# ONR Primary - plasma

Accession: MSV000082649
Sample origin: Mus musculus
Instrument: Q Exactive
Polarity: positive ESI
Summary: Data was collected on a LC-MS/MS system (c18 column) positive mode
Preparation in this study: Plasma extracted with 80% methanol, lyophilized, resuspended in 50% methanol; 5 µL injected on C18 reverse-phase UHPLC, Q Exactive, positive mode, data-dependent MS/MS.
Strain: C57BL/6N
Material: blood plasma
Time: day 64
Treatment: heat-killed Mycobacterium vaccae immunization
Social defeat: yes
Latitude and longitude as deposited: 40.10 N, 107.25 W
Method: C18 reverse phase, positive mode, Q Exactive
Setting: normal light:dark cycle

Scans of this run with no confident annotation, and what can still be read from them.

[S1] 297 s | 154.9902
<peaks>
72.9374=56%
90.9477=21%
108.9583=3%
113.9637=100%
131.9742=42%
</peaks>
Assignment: Reads as inorganic or metal-containing ion. Confidence 0.80.

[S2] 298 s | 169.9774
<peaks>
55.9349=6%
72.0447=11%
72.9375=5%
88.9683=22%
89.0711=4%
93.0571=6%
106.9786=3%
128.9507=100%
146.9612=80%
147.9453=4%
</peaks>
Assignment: Reads as inorganic or metal-containing ion. Confidence 0.80.

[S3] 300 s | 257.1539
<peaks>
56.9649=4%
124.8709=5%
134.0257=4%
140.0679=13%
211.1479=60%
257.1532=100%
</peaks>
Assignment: Likely formula C17H20O2 ([M+H]+, ion C17H21O2+). Confidence 0.71.
Ranked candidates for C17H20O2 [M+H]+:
  3-phenyladamantane-1-carboxylic acid, O=C(O)C12CC3CC(C1)CC(c1ccccc1)(C3)C2 (0.22)
  6-benzyltricyclo[3.3.1.03,7]nonane-3-carboxylic acid, O=C(O)C12CC3CC(C1)C(Cc1ccccc1)C2C3 (0.07)
  3-(2,4,6-trimethylphenyl)-1-oxaspiro[4.4]non-3-en-2-one, Cc1cc(C)c(C2=CC3(CCCC3)OC2=O)c(C)c1 (0.05)
  none of these (0.66)

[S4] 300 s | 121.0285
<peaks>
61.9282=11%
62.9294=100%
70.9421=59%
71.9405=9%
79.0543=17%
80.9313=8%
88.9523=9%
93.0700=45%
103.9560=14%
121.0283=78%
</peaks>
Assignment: The ion is C7H5O2+. Some main peaks are unassigned, so the spectrum may be mixed.

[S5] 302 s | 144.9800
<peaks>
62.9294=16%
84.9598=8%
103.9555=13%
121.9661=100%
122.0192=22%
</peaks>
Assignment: Reads as inorganic or metal-containing ion. Confidence 0.80.

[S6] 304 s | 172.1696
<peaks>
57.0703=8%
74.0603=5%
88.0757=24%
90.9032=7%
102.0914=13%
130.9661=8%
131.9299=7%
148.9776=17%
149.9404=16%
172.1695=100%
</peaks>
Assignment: The ion is C10H22NO+. This scan alone may not settle the call.

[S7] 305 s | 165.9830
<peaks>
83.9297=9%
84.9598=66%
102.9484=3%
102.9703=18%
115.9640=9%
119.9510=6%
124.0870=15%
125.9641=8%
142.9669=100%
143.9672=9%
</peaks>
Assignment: Reads as inorganic or metal-containing ion. Confidence 0.80.

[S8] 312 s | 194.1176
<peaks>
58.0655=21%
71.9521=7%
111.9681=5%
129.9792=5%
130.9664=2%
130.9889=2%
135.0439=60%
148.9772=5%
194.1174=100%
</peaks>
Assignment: Peaks explained: 135.0439 C8H7O2+, 58.0655 C3H8N+. Likely formula C11H16NO2 ([M]+, ion C11H16NO2+). Confidence 0.79.
Ranked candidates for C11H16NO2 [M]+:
  (4-carboxyphenyl)methyl-trimethylazanium, C[N+](C)(C)Cc1ccc(C(=O)O)cc1 (0.48)
  (3-carboxyphenyl)methyl-trimethylazanium, C[N+](C)(C)Cc1cccc(C(=O)O)c1 (0.03)
  none of these (0.49)

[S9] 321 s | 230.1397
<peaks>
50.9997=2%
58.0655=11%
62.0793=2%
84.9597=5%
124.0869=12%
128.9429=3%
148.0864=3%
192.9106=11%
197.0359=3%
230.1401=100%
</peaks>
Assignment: Low-mass fragments fit 148.0864 C8H10N3+, 124.0869 C6H10N3+, 58.0655 C3H8N+.

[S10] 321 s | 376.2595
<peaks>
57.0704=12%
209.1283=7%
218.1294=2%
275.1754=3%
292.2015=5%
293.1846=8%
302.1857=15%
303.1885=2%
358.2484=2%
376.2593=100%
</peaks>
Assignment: Likely CC(C)(C)C(=O)Nc1cc(NC(=O)C(C)(C)C)cc(NC(=O)C(C)(C)C)c1 (C21H33N3O3, [M+H]+). Likely class: Benzene and substituted derivatives. Confidence 0.76.
Ranked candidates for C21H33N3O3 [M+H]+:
  CC(C)(C)C(=O)Nc1cc(NC(=O)C(C)(C)C)cc(NC(=O)C(C)(C)C)c1 (0.76)
  none of these (0.24)

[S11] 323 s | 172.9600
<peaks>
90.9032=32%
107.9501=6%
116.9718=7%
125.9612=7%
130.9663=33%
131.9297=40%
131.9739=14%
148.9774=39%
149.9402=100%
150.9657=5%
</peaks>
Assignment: Reads as inorganic or metal-containing ion. Confidence 0.80.

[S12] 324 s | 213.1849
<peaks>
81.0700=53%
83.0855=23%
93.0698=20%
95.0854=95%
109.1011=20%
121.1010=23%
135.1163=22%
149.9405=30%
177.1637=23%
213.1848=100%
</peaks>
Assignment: Peaks explained: 95.0854 C7H11+, 81.0700 C6H9+. Likely formula C13H24O2 ([M+H]+, ion C13H25O2+). Confidence 0.90.

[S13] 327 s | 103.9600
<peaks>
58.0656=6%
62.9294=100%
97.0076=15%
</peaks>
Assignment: Reads as inorganic or metal-containing ion. Confidence 0.80.

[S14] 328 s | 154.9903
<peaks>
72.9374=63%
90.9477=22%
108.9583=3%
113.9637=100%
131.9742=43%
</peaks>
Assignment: Reads as inorganic or metal-containing ion. Confidence 0.80.

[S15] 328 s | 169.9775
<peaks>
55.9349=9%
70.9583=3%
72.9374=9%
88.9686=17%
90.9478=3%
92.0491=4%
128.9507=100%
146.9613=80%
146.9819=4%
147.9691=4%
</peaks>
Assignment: Reads as inorganic or metal-containing ion. Confidence 0.80.

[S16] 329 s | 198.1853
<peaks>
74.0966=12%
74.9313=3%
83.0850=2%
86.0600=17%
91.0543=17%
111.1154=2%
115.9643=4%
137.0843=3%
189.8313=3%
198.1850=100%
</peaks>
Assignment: Likely formula C12H23NO ([M+H]+, ion C12H24NO+). Confidence 0.70.

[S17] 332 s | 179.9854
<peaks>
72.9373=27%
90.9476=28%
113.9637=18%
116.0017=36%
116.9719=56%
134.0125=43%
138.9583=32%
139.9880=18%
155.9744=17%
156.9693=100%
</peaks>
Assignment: Probably not a sample metabolite as such: iron adduct ion, FeC5H6N3O+. Confidence 0.94.

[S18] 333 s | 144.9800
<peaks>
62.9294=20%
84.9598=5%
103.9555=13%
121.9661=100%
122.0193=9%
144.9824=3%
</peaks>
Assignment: Reads as inorganic or metal-containing ion. Confidence 0.80.

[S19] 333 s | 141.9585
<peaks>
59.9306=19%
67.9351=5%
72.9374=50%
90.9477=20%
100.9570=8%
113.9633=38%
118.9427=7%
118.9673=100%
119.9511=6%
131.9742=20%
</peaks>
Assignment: Reads as inorganic or metal-containing ion. Confidence 0.80.

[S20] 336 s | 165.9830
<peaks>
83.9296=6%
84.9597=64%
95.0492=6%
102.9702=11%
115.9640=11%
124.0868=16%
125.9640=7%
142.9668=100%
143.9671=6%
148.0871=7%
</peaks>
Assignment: Reads as inorganic or metal-containing ion. Confidence 0.80.

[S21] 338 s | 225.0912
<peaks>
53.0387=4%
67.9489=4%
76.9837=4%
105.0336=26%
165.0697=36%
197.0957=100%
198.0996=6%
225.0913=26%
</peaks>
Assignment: [M+H-H2O]+ of C15H14O3; best candidate, uncertain: methyl 2-hydroxy-2,2-diphenylacetate, COC(=O)C(O)(c1ccccc1)c1ccccc1. Confidence 0.69.
Ranked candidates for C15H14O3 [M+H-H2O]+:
  methyl 2-hydroxy-2,2-diphenylacetate, COC(=O)C(O)(c1ccccc1)c1ccccc1 (0.69)
  none of these (0.31)

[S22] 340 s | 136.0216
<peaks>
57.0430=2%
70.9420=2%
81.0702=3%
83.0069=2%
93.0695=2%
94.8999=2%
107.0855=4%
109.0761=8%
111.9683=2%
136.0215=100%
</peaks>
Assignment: Not annotated.

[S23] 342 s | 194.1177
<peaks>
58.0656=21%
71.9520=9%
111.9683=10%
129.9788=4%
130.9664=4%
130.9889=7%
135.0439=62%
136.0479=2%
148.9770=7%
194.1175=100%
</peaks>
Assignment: Likely formula C11H16NO2 ([M]+, ion C11H16NO2+). Confidence 0.80.
Ranked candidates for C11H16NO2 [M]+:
  (4-carboxyphenyl)methyl-trimethylazanium, C[N+](C)(C)Cc1ccc(C(=O)O)cc1 (0.48)
  (3-carboxyphenyl)methyl-trimethylazanium, C[N+](C)(C)Cc1cccc(C(=O)O)c1 (0.03)
  none of these (0.49)

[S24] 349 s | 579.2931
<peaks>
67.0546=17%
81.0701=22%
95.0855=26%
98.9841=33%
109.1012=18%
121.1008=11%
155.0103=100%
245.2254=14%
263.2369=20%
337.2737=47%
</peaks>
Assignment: Tentative composition C27H48O11P+. Confidence 0.81.

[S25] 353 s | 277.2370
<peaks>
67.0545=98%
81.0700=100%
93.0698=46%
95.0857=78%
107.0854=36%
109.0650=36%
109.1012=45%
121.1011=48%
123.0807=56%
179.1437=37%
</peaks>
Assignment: Likely formula C15H32O4 ([M+H]+, ion C15H33O4+). This scan alone may not settle the call. Confidence 0.85.

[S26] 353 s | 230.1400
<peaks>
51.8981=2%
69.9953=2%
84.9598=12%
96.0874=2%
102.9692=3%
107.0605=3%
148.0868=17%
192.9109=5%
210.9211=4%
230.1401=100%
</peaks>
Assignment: Tentative composition C12H16N5+. This scan alone may not settle the call.

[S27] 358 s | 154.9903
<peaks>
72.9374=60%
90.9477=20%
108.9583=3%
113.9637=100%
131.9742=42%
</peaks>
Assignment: Reads as inorganic or metal-containing ion. Confidence 0.80.

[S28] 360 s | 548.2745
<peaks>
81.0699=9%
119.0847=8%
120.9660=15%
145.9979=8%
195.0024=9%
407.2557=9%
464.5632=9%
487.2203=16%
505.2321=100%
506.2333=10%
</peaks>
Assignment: Fragment formulas: 505.2321 C25H39NaO7P+, 487.2203 C25H37NaO6P+, 81.0699 C6H9+. Probably LPE 22:6, C27H44NO7P, as [M+Na]+. Confidence 0.74.

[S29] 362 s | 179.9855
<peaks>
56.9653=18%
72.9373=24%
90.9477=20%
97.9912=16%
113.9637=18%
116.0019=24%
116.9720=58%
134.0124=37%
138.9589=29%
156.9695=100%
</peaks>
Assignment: Probably not a sample metabolite as such: iron adduct ion, FeC5H6N3O+. Confidence 0.94.

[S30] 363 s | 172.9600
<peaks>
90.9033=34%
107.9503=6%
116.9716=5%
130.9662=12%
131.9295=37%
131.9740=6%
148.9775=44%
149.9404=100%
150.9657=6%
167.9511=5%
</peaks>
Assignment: Reads as inorganic or metal-containing ion. Confidence 0.80.
